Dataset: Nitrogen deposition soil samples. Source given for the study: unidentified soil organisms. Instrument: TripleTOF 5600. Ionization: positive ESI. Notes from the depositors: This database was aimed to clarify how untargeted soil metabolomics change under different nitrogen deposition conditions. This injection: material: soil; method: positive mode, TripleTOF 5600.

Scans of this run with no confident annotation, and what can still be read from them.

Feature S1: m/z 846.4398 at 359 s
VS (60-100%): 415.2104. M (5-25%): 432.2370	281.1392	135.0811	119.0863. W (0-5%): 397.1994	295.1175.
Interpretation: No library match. Formula: undetermined. Low-mass fragments fit 135.0811 C9H11O+, 119.0863 C9H11+.

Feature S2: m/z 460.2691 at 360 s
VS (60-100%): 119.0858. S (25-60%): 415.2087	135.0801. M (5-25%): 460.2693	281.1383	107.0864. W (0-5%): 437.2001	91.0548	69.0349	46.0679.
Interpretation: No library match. Formula: undetermined. Low-mass fragments fit 119.0858 C9H11+, 107.0864 C8H11+.

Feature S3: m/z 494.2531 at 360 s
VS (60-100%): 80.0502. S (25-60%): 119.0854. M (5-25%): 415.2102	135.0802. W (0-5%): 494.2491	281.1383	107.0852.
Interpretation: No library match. Tentative formulas, best first: C29H36NO6+ (91% of fragment height). Under C29H36NO6+: fragments: 415.2102 C24H31O6+, 281.1383 C15H21O5+, 135.0802 C9H11O+, 119.0854 C9H11+, 80.0502 C5H6N+.

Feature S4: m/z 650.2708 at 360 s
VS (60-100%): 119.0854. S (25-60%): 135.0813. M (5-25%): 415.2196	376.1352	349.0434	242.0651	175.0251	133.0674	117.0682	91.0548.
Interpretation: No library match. Formula: undetermined. Low-mass fragments fit 135.0813 C9H11O+, 119.0854 C9H11+, 91.0548 C7H7+.

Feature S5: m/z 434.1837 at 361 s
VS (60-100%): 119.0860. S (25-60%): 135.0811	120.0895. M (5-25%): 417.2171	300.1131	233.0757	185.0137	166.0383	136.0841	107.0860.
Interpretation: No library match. Formula: undetermined. Low-mass fragments fit 135.0811 C9H11O+, 119.0860 C9H11+, 107.0860 C8H11+.

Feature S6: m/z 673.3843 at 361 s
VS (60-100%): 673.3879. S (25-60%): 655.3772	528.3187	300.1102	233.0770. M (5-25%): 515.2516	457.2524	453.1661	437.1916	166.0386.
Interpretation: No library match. Tentative formulas, best first: C38H54N2NaO7+ (100% of fragment height). Precursor loses H2O to 655.3772.

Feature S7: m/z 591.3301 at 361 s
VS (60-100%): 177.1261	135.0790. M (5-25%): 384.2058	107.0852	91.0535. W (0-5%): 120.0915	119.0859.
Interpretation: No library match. Tentative formulas, best first: C34H48NaO7+ (97% of fragment height). Low-mass fragments fit 107.0852 C8H11+.

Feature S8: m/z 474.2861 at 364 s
VS (60-100%): 119.0864 [C9H11+]. S (25-60%): 474.2889 [C27H40NO6+ precursor]	415.2149 [C24H31O6+ loss of C3H9N]	135.0807 [C9H11O+]. M (5-25%): 281.1398 [C15H21O5+]	117.0704 [C9H9+]	107.0861 [C8H11+]	60.0836. W (0-5%): 438.2683	147.0680.
Interpretation: Tentative composition C27H40NO6+. A better scan would help confirm this.

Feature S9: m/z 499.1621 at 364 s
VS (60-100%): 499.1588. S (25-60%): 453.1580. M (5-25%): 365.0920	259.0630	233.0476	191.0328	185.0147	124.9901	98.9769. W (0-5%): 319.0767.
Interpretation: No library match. Formula: undetermined. Precursor loses CH2O2 to 453.1580.

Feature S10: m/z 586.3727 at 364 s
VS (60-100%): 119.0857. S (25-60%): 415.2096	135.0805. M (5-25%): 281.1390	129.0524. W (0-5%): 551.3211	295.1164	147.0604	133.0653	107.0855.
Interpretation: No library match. Tentative formulas, best first: C32H53NNaO7+ (92% of fragment height). Low-mass fragments fit 119.0857 C9H11+.

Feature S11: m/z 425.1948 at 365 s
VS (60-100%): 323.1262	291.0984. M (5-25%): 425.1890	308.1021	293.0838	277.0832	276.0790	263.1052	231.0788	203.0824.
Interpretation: Tentative composition C25H29O6+. A better scan would help confirm this.

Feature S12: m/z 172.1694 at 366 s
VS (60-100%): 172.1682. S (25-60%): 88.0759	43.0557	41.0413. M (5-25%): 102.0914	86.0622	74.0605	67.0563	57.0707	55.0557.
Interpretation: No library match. Formula: undetermined. Low-mass fragments fit 88.0759 C4H10NO+, 74.0605 C3H8NO+, 57.0707 C4H9+.

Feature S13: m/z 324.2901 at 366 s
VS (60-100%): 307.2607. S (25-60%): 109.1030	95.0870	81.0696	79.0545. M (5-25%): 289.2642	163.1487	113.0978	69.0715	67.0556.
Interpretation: Composition C20H38NO2+; not identified further. A better scan would help confirm this.

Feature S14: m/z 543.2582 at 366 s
VS (60-100%): 437.1974 [C26H29O6+]	339.1269. S (25-60%): 441.1923 [C25H29O7+]	311.1315	307.0992	215.0698 [C13H11O3+]. M (5-25%): 357.1369	357.1188 [C16H21O9+]	279.1010 [C18H15O3+]	203.0692 [C12H11O3+].
Interpretation: Tentative composition C30H39O9+.

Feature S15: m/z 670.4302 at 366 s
VS (60-100%): 617.3907 [C35H55NO8+•]	415.2210 [C20H33NO8+•]	119.0854 [C9H11+]. S (25-60%): 653.4066 [C39H57O8+ loss of NH3]	653.3792	635.3995 [C39H55O7+ loss of H2O + NH3]	617.4045 [C36H57O8+ loss of C3H3N]	322.2147 [C19H30O4+•]	294.1850 [C20H24NO+]	256.2288 [C15H30NO2+].
Interpretation: Tentative composition C39H60NO8+.

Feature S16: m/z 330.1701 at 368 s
VS (60-100%): 133.0645 [C9H9O+]	105.0697 [C8H9+]. S (25-60%): 207.1017 [C12H15O3+]	163.0738	121.0629	107.0490 [C7H7O+]	91.0545 [C7H7+]. M (5-25%): 330.1726 [C19H24NO4+ precursor]	189.0898	131.0843.
Interpretation: Tentatively c1cc(OCC2CO2)ccc1Cc1ccc(OCC2CO2)cc1 or a related isomer (C19H20O4, [M+NH4]+). Class: Benzene and substituted derivatives.
Ranked candidates for C19H20O4 [M+NH4]+: c1cc(OCC2CO2)ccc1Cc1ccc(OCC2CO2)cc1 0.29; c1ccc(OCC2CO2)c(Cc2ccccc2OCC2CO2)c1 0.12; c1ccc(OCC2CO2)c(Cc2ccc(OCC3CO3)cc2)c1 0.07; none of these 0.52

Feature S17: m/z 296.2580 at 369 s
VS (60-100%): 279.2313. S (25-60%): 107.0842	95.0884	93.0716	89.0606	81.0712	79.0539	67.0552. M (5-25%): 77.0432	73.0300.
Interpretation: Composition C18H34NO2+; not identified further. A better scan would help confirm this.

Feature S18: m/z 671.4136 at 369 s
VS (60-100%): 653.4008 [C35H53N6O6+ loss of H2O]. S (25-60%): 506.3314	407.2660 [C21H35N4O4+]	294.1842. M (5-25%): 608.3706	506.3800	478.3345	379.2780	195.1139 [C10H15N2O2+]	167.1196.
Interpretation: Ion C35H55N6O7+, likely [M+H]+ of C35H54N6O7; structure open.

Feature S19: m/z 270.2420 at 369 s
VS (60-100%): 95.0867 [C7H11+]. S (25-60%): 207.2083	123.1166 [C9H15+]	109.1010 [C8H13+]	83.0865 [C6H11+]	81.0692 [C6H9+]	69.0731	67.0575	55.0595. M (5-25%): 137.1329 [C10H17+].
Interpretation: Ion C16H32NO2+, likely [M+NH4]+ of C16H28O2; structure open.

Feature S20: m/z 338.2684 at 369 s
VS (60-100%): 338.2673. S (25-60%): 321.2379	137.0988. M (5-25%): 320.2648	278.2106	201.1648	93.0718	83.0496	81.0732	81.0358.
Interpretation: Composition C20H36NO3+; not identified further.

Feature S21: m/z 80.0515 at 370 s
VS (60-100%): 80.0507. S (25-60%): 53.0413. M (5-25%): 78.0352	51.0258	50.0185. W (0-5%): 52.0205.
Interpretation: Composition C5H6N+; not identified further.

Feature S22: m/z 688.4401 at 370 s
VS (60-100%): 653.3978. S (25-60%): 506.3353	294.1795. M (5-25%): 407.2784	407.2569	393.2442	322.2076 [C12H28N5O5+]	213.1568	195.1122 [C10H15N2O2+]. W (0-5%): 379.2751 [C25H35N2O+].
Interpretation: Tentative composition C35H58N7O7+. Another ion of the same compound would help confirm this.

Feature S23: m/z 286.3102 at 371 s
VS (60-100%): 286.3086 [C18H40NO+ precursor]	230.2472 [C14H32NO+ loss of C4H8]. M (5-25%): 268.2238	212.2356	57.0716. W (0-5%): 250.2210	149.0217	81.0708 [C6H9+]	44.0537	41.0419.
Interpretation: Tentative composition C18H40NO+. This spectrum alone may not be enough to confirm it.

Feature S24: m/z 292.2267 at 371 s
VS (60-100%): 275.1996 [C16H28NaO2+ loss of NH3]	179.1422 [C12H19O+]. S (25-60%): 292.2259 [C16H31NNaO2+ precursor]	149.0941 [C8H14NaO+]	121.0647 [C8H9O+]	95.0496 [C6H7O+]	81.0714	79.0552 [C6H7+]. M (5-25%): 127.1137	95.0887.
Interpretation: Tentative composition C16H31NNaO2+. Another ion of the same compound would help confirm this.

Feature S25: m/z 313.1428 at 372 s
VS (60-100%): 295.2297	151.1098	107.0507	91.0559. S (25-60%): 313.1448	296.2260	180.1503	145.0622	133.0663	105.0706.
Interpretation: Tentative composition C19H21O4+. A better scan would help confirm this. Much of the strong signal is not assigned to this ion.

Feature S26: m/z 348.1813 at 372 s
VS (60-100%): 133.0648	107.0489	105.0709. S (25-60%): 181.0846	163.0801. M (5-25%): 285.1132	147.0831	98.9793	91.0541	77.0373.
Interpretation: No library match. Formula: undetermined. Low-mass fragments fit 105.0709 C8H9+, 91.0541 C7H7+. Possible markers: 91.0541 (benzyl or tropylium).

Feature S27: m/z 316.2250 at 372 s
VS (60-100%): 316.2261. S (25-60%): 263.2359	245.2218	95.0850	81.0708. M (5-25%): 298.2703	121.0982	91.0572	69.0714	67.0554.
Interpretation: Composition C18H31NNaO2+; not identified further. Another ion of the same compound would help confirm this.

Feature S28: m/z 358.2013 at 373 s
VS (60-100%): 80.0504 [C5H6N+]. S (25-60%): 305.2470	153.1266 [C10H17O+]	119.0863 [C9H11+]	95.0861 [C7H11+]	81.0729	46.0668. M (5-25%): 191.1057 [C12H15O2+]	133.1046	93.0691 [C7H9+].
Interpretation: Tentative composition C21H28NO4+.

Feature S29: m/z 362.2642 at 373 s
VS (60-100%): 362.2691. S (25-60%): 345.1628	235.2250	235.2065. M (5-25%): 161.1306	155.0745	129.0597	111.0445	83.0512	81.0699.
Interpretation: Tentative composition C20H37NNaO3+. Another ion of the same compound would help confirm this.

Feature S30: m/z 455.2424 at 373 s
VS (60-100%): 455.2378 [C25H36NaO6+ precursor]. M (5-25%): 437.2913	353.1497	163.0367 [C7H8NaO3+]	147.0833	105.0707 [C8H9+]. W (0-5%): 437.3076	133.0657 [C9H9O+].
Interpretation: Tentative composition C25H36NaO6+. Another ion of the same compound would help confirm this.

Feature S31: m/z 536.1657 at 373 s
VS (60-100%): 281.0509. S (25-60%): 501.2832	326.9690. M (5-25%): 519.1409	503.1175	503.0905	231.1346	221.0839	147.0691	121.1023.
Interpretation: Reads as siloxane background ion. A better scan would help confirm this.

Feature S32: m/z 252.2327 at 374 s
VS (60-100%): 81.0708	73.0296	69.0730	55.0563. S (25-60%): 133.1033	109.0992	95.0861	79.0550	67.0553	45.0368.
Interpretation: Composition C16H30NO+; not identified further. A better scan would help confirm this. Much of the strong signal is not assigned to this ion.

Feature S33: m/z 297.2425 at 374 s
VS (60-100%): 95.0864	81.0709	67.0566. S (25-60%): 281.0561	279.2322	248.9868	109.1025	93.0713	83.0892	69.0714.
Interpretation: Composition C18H33O3+; not identified further.

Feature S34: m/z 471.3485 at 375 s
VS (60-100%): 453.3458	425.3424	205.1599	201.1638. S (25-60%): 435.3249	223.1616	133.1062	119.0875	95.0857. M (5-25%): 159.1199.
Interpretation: Composition C30H47O4+; not identified further.
